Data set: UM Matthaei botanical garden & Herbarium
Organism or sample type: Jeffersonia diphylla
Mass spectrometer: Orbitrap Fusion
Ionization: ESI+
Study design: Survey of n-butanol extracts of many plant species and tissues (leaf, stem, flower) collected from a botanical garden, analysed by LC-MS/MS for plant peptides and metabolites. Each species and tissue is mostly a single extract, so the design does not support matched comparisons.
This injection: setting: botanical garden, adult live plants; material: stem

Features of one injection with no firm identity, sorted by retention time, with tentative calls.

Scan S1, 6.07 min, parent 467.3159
Top, above 70% of base peak: [467.3158 [precursor]]
High, 30-70%: [402.1981; 449.3055 [C30H41O3+ loss of H2O]]
Mid, 10-30%: [81.0705 [C6H9+]; 95.0861 [C7H11+]; 109.1018 [C8H13+]; 111.0809 [C7H11O+]; 121.1013 [C9H13+]; 135.1170 [C10H15+]; 145.1014 [C11H13+]; 147.1170 [C11H15+]; 149.1327; 159.1170; 161.1328 [C12H17+]; 173.1327; 175.1478 [C13H19+]; 177.1644 [C13H21+]; 185.1329 [C14H17+]; 187.1488 [C14H19+]; 189.1639; 201.1642 [C15H21+]; 205.1589 [C14H21O+]; 215.1803 [C16H23+]; 402.6986; 411.2046; 431.2957 [C30H39O2+ loss of 2 H2O]; 437.3050 [C29H41O3+ loss of CH2O]]
Low, below 10%: [105.0701 [C8H9+]; 119.0858 [C9H11+]; 187.1116 [C13H15O+]; 199.1481 [C15H19+]; 215.1433 [C15H19O+]; 243.1383 [C16H19O2+]; 391.2639 [C27H35O2+ loss of C3H8O2]; 409.2715; 411.7064]
Interpretation: Composition C30H43O4+; not identified further. Estimated probability 0.93.

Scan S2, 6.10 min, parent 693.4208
Top, above 70% of base peak: [215.1432 [C15H19O+]; 435.3259 [C30H43O2+]]
High, 30-70%: [417.3154; 453.3365 [C30H45O3+]; 495.3471 [C32H47O4+ loss of C6H14O7]]
Mid, 10-30%: [95.0861 [C7H11+]; 107.0859 [C8H11+]; 149.1326; 173.1328; 177.1640 [C13H21+]; 187.1482 [C14H19+]; 189.1639; 199.1484 [C15H19+]; 201.1276 [C14H17O+]; 207.1744 [C14H23O+]; 213.1277 [C15H17O+]; 213.1635 [C16H21+]; 215.1757; 229.1588 [C16H21O+]; 329.2482 [C22H33O2+]; 377.2837 [C27H37O+]; 393.3171 [C28H41O+]; 405.3157 [C29H41O+]; 477.3366; 513.3579 [C32H49O5+ loss of C6H12O6]]
Low, below 10%: [91.0395 [C3H7O3+]; 109.1015 [C8H13+]; 159.1168; 161.1325 [C12H17+]; 197.1325 [C15H17+]; 201.1637 [C15H21+]; 205.1589 [C14H21O+]; 211.1482 [C16H19+]; 399.3041; 465.3371 [C31H45O3+]; 615.3906 [C36H55O8+ loss of C2H6O3]]
Interpretation: Likely formula C38H60O11 ([M+H]+, ion C38H61O11+). Estimated probability 0.70.

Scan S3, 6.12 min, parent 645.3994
Top, above 70% of base peak: [215.1431 [C15H19O+]; 449.3049 [C30H41O3+ loss of C7H16O6]]
High, 30-70%: [143.0705 [C7H11O3+]; 149.1325; 183.1171 [C14H15+]; 189.1641; 197.1326 [C15H17+]; 207.1744 [C14H23O+]; 417.3159 [C30H41O+]; 421.3094 [C29H41O2+]; 431.2942; 435.3251 [C30H43O2+]; 437.3044 [C29H41O3+]; 467.3154 [C30H43O4+ loss of C7H14O5]; 585.3799 [C35H53O7+ loss of C2H4O2]]
Mid, 10-30%: [109.1015 [C8H13+]; 145.1013 [C11H13+]; 147.1169 [C11H15+]; 159.1168; 169.1014 [C13H13+]; 171.1168 [C13H15+]; 173.1328; 177.1637 [C13H21+]; 185.1321 [C14H17+]; 187.1482 [C14H19+]; 199.1485 [C15H19+]; 205.1593 [C14H21O+]; 213.1279 [C15H17O+]; 223.1696 [C14H23O2+]; 403.2999 [C29H39O+]; 419.2958 [C29H39O2+]; 453.3365 [C30H45O3+ loss of C7H12O6]; 485.3267 [C30H45O5+ loss of C7H12O4]; 495.3457 [C32H47O4+ loss of C5H10O5]; 586.2913; 645.3992 [precursor]]
Interpretation: Likely formula C37H56O9 ([M+H]+, ion C37H57O9+). Estimated probability 0.85.

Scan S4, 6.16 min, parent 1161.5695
Top, above 70% of base peak: [419.2951 [C29H39O2+]; 437.3055 [C29H41O3+]; 449.3053 [C30H41O3+]; 467.3159 [C30H43O4+]]
High, 30-70%: [143.0705 [C7H11O3+]; 145.0493 [C6H9O4+]; 431.2945 [C30H39O2+]; 455.3148 [C29H43O4+]; 485.3264 [C30H45O5+]; 527.3381; 579.3674]
Mid, 10-30%: [85.0290 [C4H5O2+]; 97.0289 [C5H5O2+]; 109.1018 [C8H13+]; 115.0755 [C6H11O2+]; 127.0392 [C6H7O3+]; 133.0496 [C5H9O4+]; 147.1171 [C11H15+]; 149.1328; 163.0602 [C6H11O5+]; 169.1015 [C13H13+]; 173.1326; 177.1638 [C13H21+]; 187.1481 [C14H19+]; 189.1642; 197.1324 [C15H17+]; 201.1635 [C15H21+]; 205.1589 [C14H21O+]; 207.1739 [C14H23O+]; 243.1379 [C16H19O2+]; 261.1489 [C16H21O3+]; 401.2820; 403.3002 [C29H39O+]; 409.2737 [C27H37O3+]; 421.3097 [C29H41O2+]; 509.3279 [C32H45O5+]]
Interpretation: [M+H]+ of C56H88O25; a weak lead is CCC(C)(OC(C)=O)C(=O)OC1C(OC(C)=O)C2(CO)C(CC1(C)C)C1=CCC3C4(C)CCC(OC5OC(C(=O)O)C(O)C(OC6OCC(O)C(O)C6O)C5OC5OC(CO)C(O)C(O)C5O)C(C)(C)C4CCC3(C)C1(C)C(O)C2O or something close to it. Likely class: Prenol lipids. Estimated probability 0.51.

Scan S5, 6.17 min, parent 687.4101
Top, above 70% of base peak: [73.0655 [C4H9O+]]
Mid, 10-30%: [143.0704 [C7H11O3+]; 197.1326 [C15H17+]; 205.1587 [C14H21O+]; 449.3057 [C30H41O3+]; 467.3156 [C30H43O4+]]
Low, below 10%: [95.0861 [C7H11+]; 105.0702 [C8H9+]; 107.0859; 109.1015 [C8H13+]; 115.0757; 121.1014; 145.1013 [C11H13+]; 147.1169 [C11H15+]; 149.1325; 157.1012 [C12H13+]; 159.1168; 161.1326 [C12H17+]; 169.1012 [C13H13+]; 171.1169 [C13H15+]; 173.1326; 175.1485; 177.1639; 183.1171 [C14H15+]; 185.1326 [C14H17+]; 187.1483 [C14H19+]; 189.1638; 201.1637 [C15H21+]; 207.1743 [C14H23O+]; 215.1436; 223.1695 [C14H23O2+]; 225.1272 [C16H17O+]; 243.1379 [C16H19O2+]; 421.3105 [C29H41O2+]; 431.2948 [C30H39O2+]; 437.3047 [C29H41O3+]]
Interpretation: Likely formula C39H58O10 ([M+H]+, ion C39H59O10+). Likely class: Steroids and steroid derivatives. Estimated probability 0.83.

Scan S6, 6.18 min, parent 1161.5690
Top, above 70% of base peak: [437.3051 [C29H41O3+]; 449.3054 [C30H41O3+]; 467.3159 [C30H43O4+]]
High, 30-70%: [143.0704 [C7H11O3+]; 419.2948 [C29H39O2+]; 431.2949 [C30H39O2+]; 455.3157 [C29H43O4+]; 485.3264 [C30H45O5+]; 527.3372]
Mid, 10-30%: [85.0290 [C4H5O2+]; 97.0289 [C5H5O2+]; 109.1015 [C8H13+]; 127.0392 [C6H7O3+]; 133.0497 [C5H9O4+]; 145.0496 [C6H9O4+]; 149.1327; 159.1169; 163.0601 [C6H11O5+]; 169.1013 [C13H13+]; 183.1171 [C14H15+]; 189.1636; 197.1328 [C15H17+]; 201.1637 [C15H21+]; 205.1588 [C14H21O+]; 207.1744 [C14H23O+]; 243.1381 [C16H19O2+]; 261.1479 [C16H21O3+]; 379.2629 [C26H35O2+]; 391.2584; 401.2835 [C29H37O+]; 403.2998 [C29H39O+]; 409.2704; 421.3100 [C29H41O2+]; 497.3258 [C31H45O5+]; 509.3270 [C32H45O5+]; 579.3687]
Interpretation: [M+H]+ of C56H88O25; a weak lead is CCC(C)(OC(C)=O)C(=O)OC1C(OC(C)=O)C2(CO)C(CC1(C)C)C1=CCC3C4(C)CCC(OC5OC(C(=O)O)C(O)C(OC6OCC(O)C(O)C6O)C5OC5OC(CO)C(O)C(O)C5O)C(C)(C)C4CCC3(C)C1(C)C(O)C2O or something close to it. Likely class: Prenol lipids. Estimated probability 0.51.

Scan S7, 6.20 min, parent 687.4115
Top, above 70% of base peak: [115.0757 [C6H11O2+]]
High, 30-70%: [73.0655 [C4H9O+]; 197.1326 [C15H17+]]
Mid, 10-30%: [95.0860 [C7H11+]; 111.0807 [C7H11O+]; 143.0705 [C7H11O3+]; 145.1012 [C11H13+]; 147.1169 [C11H15+]; 155.0858 [C12H11+]; 157.1013 [C12H13+]; 159.1170; 161.1327 [C12H17+]; 169.1013 [C13H13+]; 171.1167 [C13H15+]; 173.1326; 177.1639 [C13H21+]; 183.1174 [C14H15+]; 185.1327 [C14H17+]; 187.1478 [C14H19+]; 189.1639; 201.1639 [C15H21+]; 205.1586 [C14H21O+]; 223.1682; 243.1382 [C16H19O2+]; 431.2939 [C30H39O2+]; 437.3041 [C29H41O3+]; 449.3056 [C30H41O3+]; 467.3157 [C30H43O4+]]
Low, below 10%: [105.0703 [C8H9+]; 119.0860 [C9H11+]; 121.1013 [C9H13+]; 149.1324; 199.1121 [C14H15O+]; 207.1744 [C14H23O+]; 215.1431 [C15H19O+]; 419.2939 [C29H39O2+]]
Interpretation: Likely formula C39H58O10 ([M+H]+, ion C39H59O10+). Likely class: Steroids and steroid derivatives. Estimated probability 0.83.

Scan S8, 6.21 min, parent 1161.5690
Top, above 70% of base peak: [419.2946 [C29H39O2+]; 437.3052 [C29H41O3+]; 449.3055 [C30H41O3+]; 467.3160 [C30H43O4+]]
High, 30-70%: [115.0757 [C6H11O2+]; 431.2946 [C30H39O2+]; 455.3159 [C29H43O4+]; 485.3266 [C30H45O5+]; 527.3366; 579.3677]
Mid, 10-30%: [85.0290 [C4H5O2+]; 97.0291 [C5H5O2+]; 109.1015 [C8H13+]; 127.0391 [C6H7O3+]; 133.0495 [C5H9O4+]; 143.0704 [C7H11O3+]; 145.0497 [C6H9O4+]; 149.1323; 163.0602 [C6H11O5+]; 169.1011 [C13H13+]; 177.1640 [C13H21+]; 183.1172 [C14H15+]; 187.1480 [C14H19+]; 189.1639; 197.1328 [C15H17+]; 205.1588 [C14H21O+]; 207.1744 [C14H23O+]; 243.1385 [C16H19O2+]; 261.1477 [C16H21O3+]; 379.2627 [C26H35O2+]; 391.2579; 401.2845 [C29H37O+]; 403.2990 [C29H39O+]; 409.2700; 421.3101 [C29H41O2+]; 509.3267 [C32H45O5+]]
Interpretation: [M+H]+ of C56H88O25; a weak lead is CCC(C)(OC(C)=O)C(=O)OC1C(OC(C)=O)C2(CO)C(CC1(C)C)C1=CCC3C4(C)CCC(OC5OC(C(=O)O)C(O)C(OC6OCC(O)C(O)C6O)C5OC5OC(CO)C(O)C(O)C5O)C(C)(C)C4CCC3(C)C1(C)C(O)C2O or something close to it. Likely class: Prenol lipids. Estimated probability 0.51.

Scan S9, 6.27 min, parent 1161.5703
Top, above 70% of base peak: [189.1638; 207.1744 [C14H23O+]; 449.3053 [C30H41O3+]; 467.3152 [C30H43O4+]]
High, 30-70%: [115.0754 [C6H11O2+]; 149.1327; 177.1640 [C13H21+]; 205.1589 [C14H21O+]; 431.2946 [C30H39O2+]; 485.3264 [C30H45O5+]; 509.3268 [C32H45O5+]; 527.3361]
Mid, 10-30%: [85.0291 [C4H5O2+]; 97.0288 [C5H5O2+]; 127.0389 [C6H7O3+]; 133.0495 [C5H9O4+]; 145.0489 [C6H9O4+]; 157.1014 [C12H13+]; 159.1167; 163.0600 [C6H11O5+]; 171.1172 [C13H15+]; 175.1482 [C13H19+]; 183.1169 [C14H15+]; 187.1483 [C14H19+]; 197.1324 [C15H17+]; 201.1641 [C15H21+]; 215.1797 [C16H23+]; 243.1379 [C16H19O2+]; 261.1484 [C16H21O3+]; 391.2614; 403.3022; 413.2830 [C30H37O+]; 421.3095 [C29H41O2+]; 437.3052 [C29H41O3+]; 497.3276 [C31H45O5+]]
Low, below 10%: [301.1794 [C19H25O3+]]
Interpretation: [M+H]+ of C56H88O25; a weak lead is CCC(C)(OC(C)=O)C(=O)OC1C(OC(C)=O)C2(CO)C(CC1(C)C)C1=CCC3C4(C)CCC(OC5OC(C(=O)O)C(O)C(OC6OCC(O)C(O)C6O)C5OC5OC(CO)C(O)C(O)C5O)C(C)(C)C4CCC3(C)C1(C)C(O)C2O or something close to it. Estimated probability 0.50.

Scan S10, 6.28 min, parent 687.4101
Top, above 70% of base peak: [73.0655 [C4H9O+]]
High, 30-70%: [115.0757 [C6H11O2+]; 183.1168 [C14H15+]; 197.1327 [C15H17+]; 205.1591 [C14H21O+]]
Mid, 10-30%: [143.0704 [C7H11O3+]; 147.1164 [C11H15+]; 149.1323; 155.0855 [C12H11+]; 157.1011 [C12H13+]; 161.1326 [C12H17+]; 169.1015 [C13H13+]; 171.1172 [C13H15+]; 177.1639 [C13H21+]; 185.1323 [C14H17+]; 187.1484 [C14H19+]; 243.1380 [C16H19O2+]; 421.3103 [C29H41O2+]; 431.2943 [C30H39O2+]; 449.3055 [C30H41O3+]; 467.3158 [C30H43O4+]]
Low, below 10%: [83.0498 [C5H7O+]; 105.0703 [C8H9+]; 107.0861 [C8H11+]; 109.1016 [C8H13+]; 119.0859 [C9H11+]; 121.1014 [C9H13+]; 145.1014 [C11H13+]; 159.1169; 189.1638; 201.1636 [C15H21+]; 215.1434 [C15H19O+]; 223.1692 [C14H23O2+]; 225.1278 [C16H17O+]; 283.1691 [C19H23O2+]; 403.3007 [C29H39O+]]
Interpretation: Likely formula C39H58O10 ([M+H]+, ion C39H59O10+). Likely class: Steroids and steroid derivatives. Estimated probability 0.83.

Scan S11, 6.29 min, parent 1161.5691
Top, above 70% of base peak: [449.3052 [C30H41O3+]; 467.3159 [C30H43O4+]]
High, 30-70%: [149.1327; 189.1639; 205.1589 [C14H21O+]; 207.1745 [C14H23O+]; 431.2941 [C30H39O2+]; 485.3262 [C30H45O5+]; 509.3263 [C32H45O5+]; 527.3368]
Mid, 10-30%: [85.0288 [C4H5O2+]; 97.0286 [C5H5O2+]; 127.0392 [C6H7O3+]; 133.0497 [C5H9O4+]; 143.0705 [C7H11O3+]; 145.0494 [C6H9O4+]; 163.0600 [C6H11O5+]; 177.1638 [C13H21+]; 183.1169 [C14H15+]; 197.1327 [C15H17+]; 243.1376 [C16H19O2+]; 261.1477 [C16H21O3+]; 403.2995 [C29H39O+]; 419.2968 [C29H39O2+]; 497.3234]
Low, below 10%: [91.0395 [C3H7O3+]; 145.1012 [C11H13+]; 147.1171 [C11H15+]; 175.1479 [C13H19+]; 187.1478 [C14H19+]; 201.1638 [C15H21+]; 385.2886 [C29H37+]; 413.2840 [C30H37O+]; 421.3103 [C29H41O2+]; 591.3661; 609.3771]
Interpretation: [M+H]+ of C56H88O25; a weak lead is CCC(C)(OC(C)=O)C(=O)OC1C(OC(C)=O)C2(CO)C(CC1(C)C)C1=CCC3C4(C)CCC(OC5OC(C(=O)O)C(O)C(OC6OCC(O)C(O)C6O)C5OC5OC(CO)C(O)C(O)C5O)C(C)(C)C4CCC3(C)C1(C)C(O)C2O or something close to it. Likely class: Prenol lipids. Estimated probability 0.50.

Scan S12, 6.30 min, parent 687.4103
Top, above 70% of base peak: [73.0655 [C4H9O+]]
Mid, 10-30%: [115.0754 [C6H11O2+]; 143.0702 [C7H11O3+]; 149.1326; 155.0856 [C12H11+]; 157.1012 [C12H13+]; 183.1171 [C14H15+]; 189.1645; 197.1327 [C15H17+]; 205.1594 [C14H21O+]; 421.3106 [C29H41O2+]; 431.2926; 449.3034 [C30H41O3+]; 467.3161 [C30H43O4+]]
Low, below 10%: [52.9921; 83.0499 [C5H7O+]; 93.0894; 105.0700 [C8H9+]; 119.0856 [C9H11+]; 128.8463; 141.8574; 143.0854 [C11H11+]; 147.1171 [C11H15+]; 159.1170; 161.1326 [C12H17+]; 173.1326; 175.1480 [C13H19+]; 177.1643 [C13H21+]; 185.1326 [C14H17+]; 201.1284 [C14H17O+]; 204.1401; 243.1390 [C16H19O2+]; 251.9916; 283.1681 [C19H23O2+]; 302.1931; 484.7530]
Interpretation: Likely formula C39H58O10 ([M+H]+, ion C39H59O10+). Likely class: Steroids and steroid derivatives. Estimated probability 0.81.

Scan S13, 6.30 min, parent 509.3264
Top, above 70% of base peak: [189.1640]
High, 30-70%: [431.2961 [C30H39O2+ loss of C2H6O3]; 449.3052 [C30H41O3+ loss of C2H4O2]; 509.3268 [precursor]]
Mid, 10-30%: [81.0704 [C6H9+]; 95.0860 [C7H11+]; 105.0703 [C8H9+]; 107.0862 [C8H11+]; 109.1015 [C8H13+]; 119.0856 [C9H11+]; 121.1014 [C9H13+]; 133.1014 [C10H13+]; 145.1012 [C11H13+]; 147.1169 [C11H15+]; 159.1168; 161.1328 [C12H17+]; 171.1172 [C13H15+]; 173.1333; 177.1636 [C13H21+]; 187.1486 [C14H19+]; 201.1642 [C15H21+]; 211.1123 [C15H15O+]; 215.1801 [C16H23+]; 229.1215 [C15H17O2+]; 243.1379 [C16H19O2+]; 403.3010 [C29H39O+ loss of C3H6O4]]
Low, below 10%: [135.1166 [C10H15+]; 157.1008 [C12H13+]; 175.1474 [C13H19+]; 183.1172 [C14H15+]; 197.1333 [C15H17+]; 199.1115 [C14H15O+]; 201.1277 [C14H17O+]; 213.1642 [C16H21+]; 225.1275 [C16H17O+]; 491.3206]
Interpretation: Best ion formula, uncertain: C32H45O5+. Estimated probability 0.82.

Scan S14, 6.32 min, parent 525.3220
Top, above 70% of base peak: [453.3001 [C29H41O4+ loss of C3H4O2]]
Mid, 10-30%: [417.2787 [C29H37O2+ loss of C3H8O4]; 429.2780 [C30H37O2+ loss of C2H8O4]; 435.2920 [C29H39O3+ loss of C3H6O3]; 437.3033 [C29H41O3+ loss of C3H4O3]; 447.2897 [C30H39O3+ loss of C2H6O3]; 465.3013 [C30H41O4+ loss of C2H4O2]; 525.3221 [precursor]]
Low, below 10%: [95.0861 [C7H11+]; 107.0858 [C8H11+]; 109.1014; 133.0653 [C9H9O+]; 135.1170 [C10H15+]; 145.1013 [C11H13+]; 147.1170 [C11H15+]; 157.1008 [C12H13+]; 159.1169; 169.1008 [C13H13+]; 171.1169 [C13H15+]; 187.1486 [C14H19+]; 195.1168; 197.1327 [C15H17+]; 199.1483 [C15H19+]; 203.1433 [C14H19O+]; 205.1583 [C14H21O+]; 213.1624; 217.1591 [C15H21O+]; 229.1232 [C15H17O2+]; 243.1375 [C16H19O2+]; 295.1691 [C20H23O2+]; 377.2474; 389.2446; 389.2888; 477.2949; 495.3117 [C31H43O5+ loss of CH2O]; 507.3100 [C32H43O5+ loss of H2O]]
Interpretation: Best ion formula, uncertain: C32H45O6+. Estimated probability 0.84.

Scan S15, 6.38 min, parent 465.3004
Top, above 70% of base peak: [465.2997 [precursor]]
High, 30-70%: [447.2886 [C30H39O3+ loss of H2O]]
Mid, 10-30%: [259.1326 [C16H19O3+]; 303.0506; 435.2933]
Low, below 10%: [80.0434; 95.9800; 159.1168; 161.1337; 203.1420; 249.1617; 257.7248; 389.2462 [C27H33O2+ loss of C3H8O2]; 401.2826 [C29H37O+ loss of CH2O2 + H2O]; 417.2797 [C29H37O2+ loss of CH4O2]; 419.2956 [C29H39O2+ loss of CH2O2]; 429.2782 [C30H37O2+ loss of 2 H2O]]
Interpretation: Best ion formula, uncertain: C30H41O4+. Estimated probability 0.76.
Possible structures (probability): Coronalolide, C=C1C(=O)OC2CC3C4(C)CCC(C(C)CCC=C(C)C=O)C4(C)CCC34CC4(CCC(=O)O)C12 as [M+H-H2O]+ 0.17; CC(=CCCC(C)C1CCC2(C)C3=CCC4C(C)(C)C(=O)C=CC45CC35C(=O)CC12C)C(=O)O as [M+H]+ 0.05; not listed 0.78

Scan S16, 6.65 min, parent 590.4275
Top, above 70% of base peak: [89.0602; 133.0860]
High, 30-70%: [177.1123; 291.2317 [C19H31O2+]]
Mid, 10-30%: [71.0862 [C5H11+]; 85.1018 [C6H13+]; 87.0447 [C4H7O2+]; 121.0648 [C8H9O+]; 165.0914 [C10H13O2+]; 247.2054 [C17H27O+]; 333.7352; 335.2581; 447.2572 [C22H39O9+ loss of C9H21N]; 573.4017 [C31H57O9+ loss of NH3]]
Low, below 10%: [57.0706 [C4H9+]; 74.9884; 82.9326; 131.0705 [C6H11O3+]; 147.0805 [C10H11O+]; 175.0976 [C8H15O4+]; 192.8772; 209.1168 [C12H17O3+]; 235.1319 [C14H19O3+]; 290.8391; 341.9359; 363.6541; 420.9413; 503.5870; 587.7720]
Interpretation: [M+NH4]+ of C31H56O9; a weak lead is CCCCCCCCCc1ccc(OCCOCCOCCOCCOCCOCCOCCOCCO)cc1 or something close to it. Likely class: Phenol ethers. Estimated probability 0.52.
Possible structures for C31H56O9 [M+NH4]+ (probability): CCCCCCCCCc1ccc(OCCOCCOCCOCCOCCOCCOCCOCCO)cc1 0.30; CCCCCCC(C)(C)c1ccc(OCCOCCOCCOCCOCCOCCOCCOCCO)cc1 0.20; not listed 0.50
